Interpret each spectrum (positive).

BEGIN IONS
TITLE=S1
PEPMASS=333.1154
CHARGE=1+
153.0660 11
171.0628 40 C6H12NaO4+ (C6H10O5 lost)
171.0767 22
185.0424 5 C6H10NaO5+ (C6H12O4 lost)
203.0525 2 C6H12NaO6+ (C6H10O3 lost)
333.1154 100 C12H22NaO9+ precursor
END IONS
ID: Likely formula C12H22O9 ([M+Na]+, ion C12H22NaO9+). A better scan would help confirm this. Eluted at 0.6 min.

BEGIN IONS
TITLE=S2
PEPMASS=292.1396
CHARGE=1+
84.0809 5 C5H10N+
85.0285 7 C4H5O2+
95.0490 5 C6H7O+ (C6H15NO6 lost)
112.0219 4
112.0757 100 C6H10NO+ (C6H12O6 lost)
113.0598 11 C6H9O2+ (C6H13NO5 lost)
130.0323 6
130.0863 27 C6H12NO2+ (C6H10O5 lost)
END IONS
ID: Likely formula C12H21NO7 ([M+H]+, ion C12H22NO7+). Eluted at 0.6 min.

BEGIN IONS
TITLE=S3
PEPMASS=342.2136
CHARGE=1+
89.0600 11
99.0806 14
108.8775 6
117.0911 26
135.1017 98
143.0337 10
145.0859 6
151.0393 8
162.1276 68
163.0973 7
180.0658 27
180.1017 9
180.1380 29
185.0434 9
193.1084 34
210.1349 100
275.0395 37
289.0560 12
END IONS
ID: Small ions: 162.1276 C11H16N+, 135.1017 C6H15O3+, 117.0911 C6H13O2+, 99.0806 C6H11O+, 89.0600 C4H9O2+. Eluted at 0.7 min.

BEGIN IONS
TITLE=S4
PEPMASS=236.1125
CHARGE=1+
159.0653 100 C7H11O4+ (C2H7NO2 lost)
END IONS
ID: Likely triacetin, CC(=O)OCC(COC(C)=O)OC(C)=O (C9H14O6, [M+NH4]+). Eluted at 0.7 min.
Ranked candidates for C9H14O6 [M+NH4]+: triacetin, CC(=O)OCC(COC(C)=O)OC(C)=O 0.81; 1,1-diacetyloxypropan-2-yl acetate, CC(=O)OC(C)C(OC(C)=O)OC(C)=O 0.04; not listed 0.15

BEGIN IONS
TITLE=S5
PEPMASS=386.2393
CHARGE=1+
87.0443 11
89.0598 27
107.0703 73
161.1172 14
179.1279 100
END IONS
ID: Candidate ion formulas, none certain: C16H36NO9+ (score 0.75, explains 89%). The first would be C16H32O9 as [M+NH4]+. If C16H36NO9+: fragments: 179.1279 C8H19O4+, 161.1172 C8H17O3+, 107.0703 C4H11O3+, 89.0598 C4H9O2+, 87.0443 C4H7O2+. Eluted at 0.9 min.

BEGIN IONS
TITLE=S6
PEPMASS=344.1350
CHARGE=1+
121.0286 12 C7H5O2+
151.0390 100 C8H7O3+ (C7H15NO5 lost)
182.0809 11 C9H12NO3+ (C6H10O5 lost)
END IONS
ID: Best ion formula, uncertain: C15H22NO8+. This spectrum alone may not be enough to confirm it. Eluted at 0.9 min.

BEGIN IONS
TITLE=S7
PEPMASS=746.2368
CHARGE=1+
83.0493 16 C5H7O+
85.0285 100 C4H5O2+
111.0440 15 C6H7O2+
113.0231 4 C5H5O3+
127.0389 41 C6H7O3+
141.0183 21 C6H5O4+
157.0501 6 C7H9O4+
171.0654 33 C8H11O4+
183.0282 13 C8H7O5+
201.0391 36 C8H9O6+
261.0607 58 C10H13O8+
END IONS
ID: Likely formula C28H40O22 ([M+NH4]+, ion C28H44NO22+). Eluted at 0.9 min.

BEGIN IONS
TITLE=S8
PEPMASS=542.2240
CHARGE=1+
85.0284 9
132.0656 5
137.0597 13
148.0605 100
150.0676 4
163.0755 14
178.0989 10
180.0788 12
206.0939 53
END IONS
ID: Candidate ion formulas, none certain: C25H36NO12+ (score 0.81, explains 97%). The first would be C25H32O12 as [M+NH4]+. If C25H36NO12+: fragment formulas: 163.0755 C10H11O2+, 137.0597 C8H9O2+, 85.0284 C4H5O2+. Eluted at 1.1 min.

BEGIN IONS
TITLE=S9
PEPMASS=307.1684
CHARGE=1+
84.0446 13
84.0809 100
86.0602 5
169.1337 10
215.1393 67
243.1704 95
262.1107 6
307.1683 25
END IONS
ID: Candidate ion formulas, none certain: C13H27N2O4S+ (score 0.71, explains 100%). The first would be C13H26N2O4S as [M+H]+. If C13H27N2O4S+: fragment formulas: 262.1107 C11H20NO4S+, 243.1704 C12H23N2O3+, 215.1393 C10H19N2O3+, 169.1337 C9H17N2O+, 86.0602 C4H8NO+, 84.0809 C5H10N+, 84.0446 C4H6NO+. Eluted at 1.1 min.

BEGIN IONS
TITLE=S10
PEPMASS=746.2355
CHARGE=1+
83.0493 19 C5H7O+
85.0286 100 C4H5O2+
95.0491 4 C6H7O+
97.0649 4 C6H9O+
111.0441 16 C6H7O2+
113.0231 5 C5H5O3+
117.0188 5 C4H5O4+
127.0389 39 C6H7O3+
141.0184 19 C6H5O4+
151.9664 4
171.0652 27 C8H11O4+
183.0289 6 C8H7O5+
189.0760 5 C8H13O5+
201.0392 44 C8H9O6+
261.0606 70 C10H13O8+
END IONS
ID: Likely formula C28H40O22 ([M+NH4]+, ion C28H44NO22+). Eluted at 1.2 min.

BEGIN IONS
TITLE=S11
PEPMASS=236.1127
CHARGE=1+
159.0654 100 C7H11O4+ (C2H7NO2 lost)
176.1073 8
191.0816 36
218.1184 9
END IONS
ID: Composition C9H18NO6+; not identified further. A better scan would help confirm this. Eluted at 1.3 min.
Ranked candidates for C9H14O6 [M+NH4]+: triacetin, CC(=O)OCC(COC(C)=O)OC(C)=O 0.39; not listed 0.61

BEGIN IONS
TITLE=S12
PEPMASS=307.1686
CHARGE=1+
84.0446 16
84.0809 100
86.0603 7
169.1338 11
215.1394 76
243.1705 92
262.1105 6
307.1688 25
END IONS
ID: Candidate ion formulas, none certain: C13H27N2O4S+ (score 0.72, explains 94%). The first would be C13H26N2O4S as [M+H]+. If C13H27N2O4S+: main product ions: 262.1105 C11H20NO4S+, 243.1705 C12H23N2O3+, 215.1394 C10H19N2O3+, 169.1338 C9H17N2O+, 86.0603 C4H8NO+, 84.0809 C5H10N+, 84.0446 C4H6NO+. Eluted at 1.3 min.

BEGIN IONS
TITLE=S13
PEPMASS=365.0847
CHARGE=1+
185.0421 62 C6H10NaO5+ (C9H8O4 lost)
203.0323 12 C9H8NaO4+ (C6H10O5 lost)
365.0849 100 C15H18NaO9+ precursor
END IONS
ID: [M+Na]+ of C15H18O9; probably Caffeic acid hexoside, O=C(C=Cc1ccc(O)c(O)c1)OC1OC(CO)C(O)C(O)C1O or a near isomer. Eluted at 1.3 min.
Ranked candidates for C15H18O9 [M+Na]+: Caffeic acid hexoside, O=C(C=Cc1ccc(O)c(O)c1)OC1OC(CO)C(O)C(O)C1O 0.32; Glucocaffeic acid, O=C(O)C=Cc1ccc(OC2OC(CO)C(O)C(O)C2O)c(O)c1 0.06; Caffeic acid 3-glucoside, O=C(O)C=Cc1ccc(O)c(OC2OC(CO)C(O)C(O)C2O)c1 0.05; O=C(O)C(=Cc1ccc(O)cc1)OC1OC(CO)C(O)C(O)C1O 0.04; not listed 0.53

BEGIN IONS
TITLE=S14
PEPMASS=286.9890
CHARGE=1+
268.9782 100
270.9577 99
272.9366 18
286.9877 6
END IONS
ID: Losses from the precursor: H2O to 268.9782. Candidate ion formulas, none certain: C10H8ClN2O4S+ (score 0.53, explains 85%). The first would be C10H7ClN2O4S as [M+H]+. If C10H8ClN2O4S+: fragment formulas: 270.9577 C9H4ClN2O4S+, 268.9782 C10H6ClN2O3S+. Eluted at 1.4 min.

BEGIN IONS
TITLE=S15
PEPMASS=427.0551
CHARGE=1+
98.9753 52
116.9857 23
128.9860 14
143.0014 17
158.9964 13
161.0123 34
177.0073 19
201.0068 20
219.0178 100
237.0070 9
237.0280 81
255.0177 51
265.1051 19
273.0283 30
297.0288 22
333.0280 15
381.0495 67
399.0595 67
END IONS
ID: Reads as metal adduct ion. Eluted at 1.4 min.

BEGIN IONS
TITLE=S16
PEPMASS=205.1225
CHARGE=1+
91.0543 6 C7H7+ (C6H10O2 lost)
93.0700 41 C7H9+ (C6H8O2 lost)
121.0648 100 C8H9O+ (C5H8O lost)
146.0600 15
188.0705 19
205.1221 14 C13H17O2+ precursor
END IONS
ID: Composition C13H17O2+; not identified further. A better scan would help confirm this. Eluted at 1.4 min.

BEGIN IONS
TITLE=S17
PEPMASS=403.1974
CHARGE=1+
83.0493 5 C5H7O+
93.0700 26 C7H9+
121.0648 100 C8H9O+
127.0753 7 C7H11O2+
137.0962 4 C9H13O+
155.1068 7 C9H15O2+
159.1169 10 C12H15+
187.1116 6 C13H15O+
205.1225 51 C13H17O2+ (C6H14O7 lost)
223.1331 12 C13H19O3+ (C6H12O6 lost)
END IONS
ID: Likely formula C19H30O9 ([M+H]+, ion C19H31O9+). Eluted at 1.4 min.

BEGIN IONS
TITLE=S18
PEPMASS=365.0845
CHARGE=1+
147.0765 3
185.0422 68 C6H10NaO5+ (C9H8O4 lost)
203.0323 16 C9H8NaO4+ (C6H10O5 lost)
365.0845 100 C15H18NaO9+ precursor
END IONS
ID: Best ion formula, uncertain: C15H18NaO9+. Eluted at 1.5 min.
Ranked candidates for C15H18O9 [M+Na]+: Caffeic acid 3-glucoside, O=C(O)C=Cc1ccc(O)c(OC2OC(CO)C(O)C(O)C2O)c1 0.14; Glucocaffeic acid, O=C(O)C=Cc1ccc(OC2OC(CO)C(O)C(O)C2O)c(O)c1 0.06; O=C(O)C(=Cc1ccc(O)cc1)OC1OC(CO)C(O)C(O)C1O 0.04; not listed 0.76

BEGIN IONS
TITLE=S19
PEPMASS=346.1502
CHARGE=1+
85.0285 100 C4H5O2+
97.0285 30 C5H5O2+
99.0441 7 C5H7O2+
107.0492 92 C7H7O+
109.0284 11 C6H5O2+
127.0389 35 C6H7O3+
145.0495 45 C6H9O4+
149.0598 31 C9H9O2+ (C6H15NO6 lost)
167.0711 15 C9H11O3+ (C6H13NO5 lost)
180.0868 14 C6H14NO5+ (C9H10O3 lost)
215.0700 16 C13H11O3+ (C2H13NO5 lost)
233.0813 14 C13H13O4+ (C2H11NO4 lost)
275.0908 5 C15H15O5+ (H9NO3 lost)
END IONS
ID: Tentatively O=C(O)CCc1ccc(OC2OC(CO)C(O)C(O)C2O)cc1 or a related isomer (C15H20O8, [M+NH4]+). Likely class: Organooxygen compounds. Eluted at 1.5 min.
Ranked candidates for C15H20O8 [M+NH4]+: O=C(O)CCc1ccc(OC2OC(CO)C(O)C(O)C2O)cc1 0.59; COC(=O)Cc1ccc(OC2OC(CO)C(O)C(O)C2O)cc1 0.11; Dihydromelilotoside, O=C(O)CCc1ccccc1OC1OC(CO)C(O)C(O)C1O 0.04; not listed 0.26

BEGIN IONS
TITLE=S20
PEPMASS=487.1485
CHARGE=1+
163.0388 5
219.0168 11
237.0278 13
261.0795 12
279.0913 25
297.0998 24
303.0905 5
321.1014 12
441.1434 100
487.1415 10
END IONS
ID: Losses from the precursor: CH2O2 to 441.1434. Candidate ion formulas, none certain: C23H27N4O4S2+ (score 0.14, explains 87%). Eluted at 1.5 min.

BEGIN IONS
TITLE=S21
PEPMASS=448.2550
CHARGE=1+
93.0700 13 C7H9+
121.0648 79 C8H9O+
155.1069 12 C9H15O2+
159.1170 12 C12H15+
187.1118 5 C13H15O+
205.1224 100 C13H17O2+
223.1333 50 C13H19O3+
241.1427 5 C13H21O4+
END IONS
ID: Best ion formula, uncertain: C21H38NO9+. Eluted at 1.5 min.

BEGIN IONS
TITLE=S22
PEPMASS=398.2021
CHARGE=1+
85.0285 100 C4H5O2+
91.0391 5 C3H7O3+
97.0285 55 C5H5O2+
109.0285 8 C6H5O2+
115.0390 34 C5H7O3+
127.0390 49 C6H7O3+
133.0496 36 C5H9O4+
145.0495 83 C6H9O4+
163.0601 23 C6H11O5+
201.0949 5
223.0602 7
241.0709 7
249.1330 13 C11H21O6+ (C5H11NO4 lost)
259.0810 11
END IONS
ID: Tentatively C=C(C)CCOC1OC(COC2OCC(O)C(O)C2O)C(O)C(O)C1O or a related isomer (C16H28O10, [M+NH4]+). Likely class: Fatty Acyls. Eluted at 1.6 min.
Ranked candidates for C16H28O10 [M+NH4]+: C=C(C)CCOC1OC(COC2OCC(O)C(O)C2O)C(O)C(O)C1O 0.08; C=C(C)CCOC1OC(COC2OC(CO)C(O)C2O)C(O)C(O)C1O 0.05; CCC=CCOC1OC(COC2OCC(O)C(O)C2O)C(O)C(O)C1O 0.05; not listed 0.82

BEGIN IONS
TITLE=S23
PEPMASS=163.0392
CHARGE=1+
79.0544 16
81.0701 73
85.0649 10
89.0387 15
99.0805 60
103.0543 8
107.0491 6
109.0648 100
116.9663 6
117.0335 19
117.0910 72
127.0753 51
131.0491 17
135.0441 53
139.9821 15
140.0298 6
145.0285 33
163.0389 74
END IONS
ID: Likely formula C9H6O3 ([M+H]+, ion C9H7O3+). Some main peaks are unassigned, so the spectrum may be mixed. Eluted at 1.6 min.

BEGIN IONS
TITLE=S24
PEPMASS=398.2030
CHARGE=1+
81.0337 14 C5H5O+
85.0285 100 C4H5O2+
97.0285 80 C5H5O2+
99.0441 5 C5H7O2+
109.0283 11 C6H5O2+
111.0800 6 C7H11O+
115.0392 45 C5H7O3+
115.0751 12 C6H11O2+
127.0390 48 C6H7O3+
133.0497 35 C5H9O4+
145.0496 73 C6H9O4+
163.0601 19 C6H11O5+
183.1015 6 C10H15O3+
201.0953 6
201.1126 20 C10H17O4+ (C6H15NO6 lost)
231.1232 7 C11H19O5+ (C5H13NO5 lost)
236.1280 6 C13H18NO3+ (C3H14O7 lost)
259.0820 7
END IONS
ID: Tentatively C=C(C)CCOC1OC(COC2OCC(O)C(O)C2O)C(O)C(O)C1O or a related isomer (C16H28O10, [M+NH4]+). Likely class: Fatty Acyls. Eluted at 1.8 min.
Ranked candidates for C16H28O10 [M+NH4]+: C=C(C)CCOC1OC(COC2OCC(O)C(O)C2O)C(O)C(O)C1O 0.08; C=C(C)CCOC1OC(COC2OC(CO)C(O)C2O)C(O)C(O)C1O 0.05; CCC=CCOC1OC(COC2OCC(O)C(O)C2O)C(O)C(O)C1O 0.05; not listed 0.82

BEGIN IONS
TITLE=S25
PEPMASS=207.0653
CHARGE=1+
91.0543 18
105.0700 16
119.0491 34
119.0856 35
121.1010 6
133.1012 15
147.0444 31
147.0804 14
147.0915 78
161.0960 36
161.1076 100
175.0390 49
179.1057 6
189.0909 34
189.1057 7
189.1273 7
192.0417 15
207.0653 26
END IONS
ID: Best ion formula, uncertain: C11H11O4+. Eluted at 1.8 min.

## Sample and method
Sample origin: Cucumis melo
Mass spectrometer: Q Exactive
This injection: material: leaf 1; treatment: uninoculated control
Dataset: bacterized plants
Repository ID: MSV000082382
